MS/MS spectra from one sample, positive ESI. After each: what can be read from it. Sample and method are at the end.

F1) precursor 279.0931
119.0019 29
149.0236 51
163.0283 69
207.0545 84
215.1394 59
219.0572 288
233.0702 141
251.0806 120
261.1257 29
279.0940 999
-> Ion formula probably C18H16OP+. Elutes at 126 s.

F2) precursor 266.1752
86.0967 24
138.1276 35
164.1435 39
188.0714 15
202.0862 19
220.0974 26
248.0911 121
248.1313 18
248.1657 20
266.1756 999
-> Losses from the precursor: H2O to 248.1657. Composition C15H24NO3+; not identified further. This scan alone may not settle the call. Elutes at 126 s.

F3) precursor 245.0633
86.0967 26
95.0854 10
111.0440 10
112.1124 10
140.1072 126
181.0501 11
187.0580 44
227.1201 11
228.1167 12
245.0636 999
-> Formula: undetermined. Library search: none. Elutes at 130 s.

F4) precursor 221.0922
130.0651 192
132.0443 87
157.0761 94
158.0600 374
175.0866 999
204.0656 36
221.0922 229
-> Losses from the precursor: CH2O2 to 175.0866. Tentatively Oxindolylalanine, NC(CC1C(=O)Nc2ccccc21)C(=O)O (C11H12N2O3, [M+H]+). Elutes at 130 s.
Chance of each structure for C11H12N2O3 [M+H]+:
- Oxindolylalanine, NC(CC1C(=O)Nc2ccccc21)C(=O)O: 0.64
- O=C(O)C1CC2c3ccccc3NOC2N1: 0.04
- 2-(3-amino-2-oxo-3,4-dihydro-1H-quinolin-4-yl)acetic acid, NC1C(=O)Nc2ccccc2C1CC(=O)O: 0.04
- O=C(O)C1CC2(O)c3ccccc3NC2N1: 0.03
- not listed: 0.25

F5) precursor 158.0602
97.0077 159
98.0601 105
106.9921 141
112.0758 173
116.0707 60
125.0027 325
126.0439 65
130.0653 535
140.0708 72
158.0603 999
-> Losses from the precursor: CO to 130.0653. Composition C10H8NO+; not identified further. Possibly formed in the source. Elutes at 131 s.

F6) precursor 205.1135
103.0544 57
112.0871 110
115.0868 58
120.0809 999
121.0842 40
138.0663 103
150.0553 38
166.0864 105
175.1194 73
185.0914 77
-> Low-mass fragments fit 115.0868 C5H11N2O+, 112.0871 C5H10N3+. Formula: undetermined. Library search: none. Elutes at 132 s.

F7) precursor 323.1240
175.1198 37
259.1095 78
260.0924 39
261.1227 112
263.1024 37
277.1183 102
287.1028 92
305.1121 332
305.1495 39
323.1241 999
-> Losses from the precursor: 2 H2O to 287.1028, CH2O2 to 277.1183, C2H4O2 to 263.1024. Composition C15H19N2O6+; not identified further. Elutes at 133 s.

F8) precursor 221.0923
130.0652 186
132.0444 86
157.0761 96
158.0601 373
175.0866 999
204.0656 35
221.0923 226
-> Losses from the precursor: CH2O2 to 175.0866. Tentatively Oxindolylalanine, NC(CC1C(=O)Nc2ccccc21)C(=O)O (C11H12N2O3, [M+H]+). Elutes at 137 s.
Chance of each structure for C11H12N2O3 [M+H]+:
- Oxindolylalanine, NC(CC1C(=O)Nc2ccccc21)C(=O)O: 0.64
- O=C(O)C1CC2c3ccccc3NOC2N1: 0.04
- 2-(3-amino-2-oxo-3,4-dihydro-1H-quinolin-4-yl)acetic acid, NC1C(=O)Nc2ccccc2C1CC(=O)O: 0.04
- O=C(O)C1CC2(O)c3ccccc3NC2N1: 0.03
- not listed: 0.25

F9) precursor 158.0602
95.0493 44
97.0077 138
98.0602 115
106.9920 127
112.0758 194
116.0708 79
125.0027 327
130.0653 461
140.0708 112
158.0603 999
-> Losses from the precursor: CO to 130.0653. Composition C10H8NO+; not identified further. Possibly formed in the source. Elutes at 138 s.

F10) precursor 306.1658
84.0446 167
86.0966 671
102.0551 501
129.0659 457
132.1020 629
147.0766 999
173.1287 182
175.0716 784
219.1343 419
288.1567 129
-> Low-mass fragments fit 147.0766 C5H11N2O3+, 132.1020 C6H14NO2+, 129.0659 C5H9N2O2+, 102.0551 C4H8NO2+, 86.0966 C5H12N+. Commonly read as 86.0966 (leucine or isoleucine immonium), though other structures fit. Ranked ion formulas (unconfirmed): C12H24N3O6+ 0.87. Top candidate: [M+H]+ of C12H23N3O6. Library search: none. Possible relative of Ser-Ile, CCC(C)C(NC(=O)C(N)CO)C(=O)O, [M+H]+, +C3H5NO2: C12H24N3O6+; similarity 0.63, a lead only. Elutes at 139 s.

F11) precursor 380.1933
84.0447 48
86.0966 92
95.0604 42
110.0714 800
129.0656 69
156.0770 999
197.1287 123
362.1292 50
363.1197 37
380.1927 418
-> Ion formula probably C17H26N5O5+. Elutes at 141 s.

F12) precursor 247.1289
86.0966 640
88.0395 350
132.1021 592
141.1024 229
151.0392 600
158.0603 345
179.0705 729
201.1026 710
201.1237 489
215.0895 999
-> Losses from the precursor: CH2O2 to 201.1237. Ion formula probably C10H19N2O5+. This ion alone may not settle the call. Elutes at 147 s.

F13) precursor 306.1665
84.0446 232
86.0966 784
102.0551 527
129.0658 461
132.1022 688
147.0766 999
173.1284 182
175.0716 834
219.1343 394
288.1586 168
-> Low-mass fragments fit 147.0766 C5H11N2O3+, 132.1022 C6H14NO2+, 129.0658 C5H9N2O2+, 102.0551 C4H8NO2+, 86.0966 C5H12N+. Commonly read as 86.0966 (leucine or isoleucine immonium), though other structures fit. Ranked ion formulas (unconfirmed): C12H24N3O6+ 0.77. Top candidate: [M+H]+ of C12H23N3O6. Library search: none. Elutes at 150 s.

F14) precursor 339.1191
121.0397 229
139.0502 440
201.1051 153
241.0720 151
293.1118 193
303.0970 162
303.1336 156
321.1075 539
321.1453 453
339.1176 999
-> Losses from the precursor: H2O to 321.1075, 2 H2O to 303.0970. Ion formula probably C15H19N2O7+. Elutes at 152 s.
Chance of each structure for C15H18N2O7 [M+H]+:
- COc1cc(N2C(=O)NC(CCC(=O)O)C2=O)cc(OC)c1OC: 0.20
- not listed: 0.80

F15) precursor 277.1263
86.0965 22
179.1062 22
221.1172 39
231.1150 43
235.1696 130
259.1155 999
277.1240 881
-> Losses from the precursor: H2O to 259.1155. Ranked ion formulas (unconfirmed): C16H21O2S+ 0.25. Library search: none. Elutes at 154 s.

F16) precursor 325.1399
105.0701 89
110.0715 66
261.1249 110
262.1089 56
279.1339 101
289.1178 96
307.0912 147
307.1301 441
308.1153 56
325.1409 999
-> Losses from the precursor: H2O to 307.1301, 2 H2O to 289.1178, CH2O2 to 279.1339, CH2O2 + H2O to 261.1249. Composition C15H21N2O6+; not identified further. This scan alone may not settle the call. Elutes at 157 s.

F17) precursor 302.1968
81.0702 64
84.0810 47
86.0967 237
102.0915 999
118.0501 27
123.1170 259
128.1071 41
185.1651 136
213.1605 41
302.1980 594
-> Ion formula probably C15H28NO5+. Elutes at 158 s.
Chance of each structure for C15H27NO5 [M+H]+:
- CC1(C)CC(OC(=O)CCC(=O)O)CC(C)(C)N1CCO: 0.18
- CCON1C(C)(C)CC(OC(=O)CCC(=O)O)CC1(C)C: 0.05
- not listed: 0.77

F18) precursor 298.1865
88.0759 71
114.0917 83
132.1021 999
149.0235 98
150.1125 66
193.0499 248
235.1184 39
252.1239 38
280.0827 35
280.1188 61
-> Composition C12H28NO7+; not identified further. This scan alone may not settle the call. Elutes at 163 s.

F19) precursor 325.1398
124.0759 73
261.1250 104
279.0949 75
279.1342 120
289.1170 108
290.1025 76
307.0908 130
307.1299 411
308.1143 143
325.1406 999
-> Losses from the precursor: NH3 to 308.1143, H2O to 307.1299, CH2O2 to 279.1342, CH2O2 + H2O to 261.1250. C15H21N2O6+; most likely C15H20N2O6 as [M+H]+. No structure assigned. Elutes at 165 s.

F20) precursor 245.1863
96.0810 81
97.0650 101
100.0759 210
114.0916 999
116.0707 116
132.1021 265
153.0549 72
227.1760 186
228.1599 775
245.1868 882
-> Losses from the precursor: NH3 to 228.1599, H2O to 227.1760. Tentatively N-(6-aminohexanoyl)-6-aminohexanoic acid, NCCCCCC(=O)NCCCCCC(=O)O or a related isomer (C12H24N2O3, [M+H]+). Elutes at 165 s.
Chance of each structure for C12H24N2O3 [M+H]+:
- N-(6-aminohexanoyl)-6-aminohexanoic acid, NCCCCCC(=O)NCCCCCC(=O)O: 0.37
- not listed: 0.63

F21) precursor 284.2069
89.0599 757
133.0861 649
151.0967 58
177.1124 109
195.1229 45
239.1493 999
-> Losses from the precursor: C2H7N to 239.1493. Tentatively 3,6,9,12,15-Pentaoxaheptadecan-1-ol, CCOCCOCCOCCOCCOCCO (C12H26O6, [M+NH4]+). Likely class: Organooxygen compounds. Elutes at 166 s.
Chance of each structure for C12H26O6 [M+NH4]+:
- 3,6,9,12,15-Pentaoxaheptadecan-1-ol, CCOCCOCCOCCOCCOCCO: 0.55
- not listed: 0.45

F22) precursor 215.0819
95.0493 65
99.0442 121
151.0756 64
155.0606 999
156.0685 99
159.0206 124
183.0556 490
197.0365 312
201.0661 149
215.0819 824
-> Losses from the precursor: CH4O to 183.0556, C2H4O2 to 155.0606. C12H11N2O2+; most likely C12H10N2O2 as [M+H]+. No structure assigned. Elutes at 169 s.

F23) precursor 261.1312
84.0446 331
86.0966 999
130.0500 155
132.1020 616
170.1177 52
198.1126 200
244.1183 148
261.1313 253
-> Low-mass fragments fit 170.1177 C9H16NO2+, 132.1020 C6H14NO2+, 86.0966 C5H12N+, 84.0446 C4H6NO+. Commonly read as 86.0966 (leucine or isoleucine immonium), 84.0446 (glutamate or glutamine fragment), though other structures fit. Formula: undetermined. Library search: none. Elutes at 176 s.

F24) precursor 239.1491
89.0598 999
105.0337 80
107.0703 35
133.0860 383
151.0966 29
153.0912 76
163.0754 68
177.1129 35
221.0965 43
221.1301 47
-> [M+H]+ of C10H22O6, probably pentaethylene glycol, OCCOCCOCCOCCOCCO. Likely class: Organooxygen compounds. Elutes at 179 s.
Chance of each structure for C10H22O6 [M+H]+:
- pentaethylene glycol, OCCOCCOCCOCCOCCO: 0.81
- not listed: 0.19

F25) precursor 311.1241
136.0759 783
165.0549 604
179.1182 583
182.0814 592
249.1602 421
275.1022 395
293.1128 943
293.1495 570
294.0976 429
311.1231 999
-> Losses from the precursor: NH3 to 294.0976, H2O to 293.1128, 2 H2O to 275.1022, C5H7NO3 to 182.0814. Tentatively alpha-Glutamyl-Tyrosine, NC(CCC(=O)O)C(=O)NC(Cc1ccc(O)cc1)C(=O)O or a related isomer (C14H18N2O6, [M+H]+). Elutes at 183 s.
Chance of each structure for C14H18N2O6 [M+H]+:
- Glutamyltyrosine, NC(CCC(=O)NC(Cc1ccc(O)cc1)C(=O)O)C(=O)O: 0.20
- alpha-Glutamyl-Tyrosine, NC(CCC(=O)O)C(=O)NC(Cc1ccc(O)cc1)C(=O)O: 0.18
- not listed: 0.62

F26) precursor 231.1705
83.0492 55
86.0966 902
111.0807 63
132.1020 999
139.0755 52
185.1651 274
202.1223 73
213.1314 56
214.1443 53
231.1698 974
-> Losses from the precursor: CH2O2 to 185.1651. C11H23N2O3+; most likely C11H22N2O3 as [M+H]+. No structure assigned. Likely class: Carboxylic acids and derivatives. Elutes at 194 s.
Chance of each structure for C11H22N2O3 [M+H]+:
- Valylleucine, CC(C)CC(NC(=O)C(N)C(C)C)C(=O)O: 0.25
- ValylIsoleucine, CCC(C)C(NC(=O)C(N)C(C)C)C(=O)O: 0.11
- Leucylvaline, CC(C)CC(N)C(=O)NC(C(=O)O)C(C)C: 0.04
- not listed: 0.60

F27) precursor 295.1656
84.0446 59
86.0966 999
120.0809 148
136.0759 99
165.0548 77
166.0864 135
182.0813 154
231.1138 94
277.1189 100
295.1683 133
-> Tentatively H-Leu-Tyr-OH, CC(C)CC(N)C(=O)NC(Cc1ccc(O)cc1)C(=O)O or a related isomer (C15H22N2O4, [M+H]+). Elutes at 195 s.
Chance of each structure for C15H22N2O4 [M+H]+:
- H-Leu-Tyr-OH, CC(C)CC(N)C(=O)NC(Cc1ccc(O)cc1)C(=O)O: 0.56
- Ile-Tyr, CCC(C)C(N)C(=O)NC(Cc1ccc(O)cc1)C(=O)O: 0.11
- not listed: 0.33

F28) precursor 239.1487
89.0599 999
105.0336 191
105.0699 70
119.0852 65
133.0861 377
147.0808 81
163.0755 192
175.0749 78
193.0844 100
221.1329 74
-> Low-mass fragments fit 133.0861 C6H13O3+, 89.0599 C4H9O2+. Commonly read as 133.0861 (polyethylene glycol unit), 89.0599 (polyethylene glycol unit), though other structures fit. Ranked ion formulas (unconfirmed): C10H23O6+ 0.30. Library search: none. Elutes at 199 s.

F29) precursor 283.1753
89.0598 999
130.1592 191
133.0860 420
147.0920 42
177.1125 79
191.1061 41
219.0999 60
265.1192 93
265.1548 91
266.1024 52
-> Ion formula probably C12H27O7+. This ion alone may not settle the call. Elutes at 208 s.

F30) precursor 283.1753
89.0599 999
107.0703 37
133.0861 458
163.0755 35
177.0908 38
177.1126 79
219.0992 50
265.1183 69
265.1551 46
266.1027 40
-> [M+H]+ of C12H26O7, probably Hexaethylene glycol, OCCOCCOCCOCCOCCOCCO. Elutes at 216 s.
Chance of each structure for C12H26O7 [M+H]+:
- Hexaethylene glycol, OCCOCCOCCOCCOCCOCCO: 0.81
- not listed: 0.19

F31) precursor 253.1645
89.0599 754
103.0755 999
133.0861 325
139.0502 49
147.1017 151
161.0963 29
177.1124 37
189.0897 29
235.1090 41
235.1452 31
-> [M+H]+ of C11H24O6, probably 2,5,8,11,14-Pentaoxahexadecan-16-ol, COCCOCCOCCOCCOCCO. Likely class: Organooxygen compounds. Elutes at 220 s.
Chance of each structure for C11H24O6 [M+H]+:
- 2,5,8,11,14-Pentaoxahexadecan-16-ol, COCCOCCOCCOCCOCCO: 0.82
- not listed: 0.18

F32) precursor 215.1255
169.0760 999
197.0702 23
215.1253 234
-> Composition C9H20NaO4+; not identified further. This ion alone may not settle the call. Much of the strong signal is not assigned to this ion. Elutes at 227 s.

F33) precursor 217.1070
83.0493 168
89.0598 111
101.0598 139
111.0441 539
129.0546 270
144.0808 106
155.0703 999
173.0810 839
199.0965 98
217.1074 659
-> Tentatively Lactone G (AA-DEG), O=C1CCCCC(=O)OCCOCCO1 (C10H16O5, [M+H]+). Elutes at 239 s.
Chance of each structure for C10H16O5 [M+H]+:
- Lactone G (AA-DEG), O=C1CCCCC(=O)OCCOCCO1: 0.61
- not listed: 0.39

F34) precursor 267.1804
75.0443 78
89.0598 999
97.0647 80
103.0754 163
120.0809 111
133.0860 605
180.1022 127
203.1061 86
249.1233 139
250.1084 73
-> Low-mass fragments fit 133.0860 C6H13O3+, 103.0754 C5H11O2+, 89.0598 C4H9O2+, 75.0443 C3H7O2+. Commonly read as 133.0860 (polyethylene glycol unit), 89.0598 (polyethylene glycol unit), though other structures fit. Ranked ion formulas (unconfirmed): C12H27O6+ 0.60. Top candidate: [M+H]+ of C12H26O6. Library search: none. Elutes at 248 s.

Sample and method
Source given for the study: environmental samples
MS platform: Q Exactive
Run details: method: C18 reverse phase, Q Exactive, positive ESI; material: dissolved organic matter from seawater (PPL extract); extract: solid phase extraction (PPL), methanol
Data set: Lab ETNP 2017 and 2018
Keywords: DOM, marine metabolomes
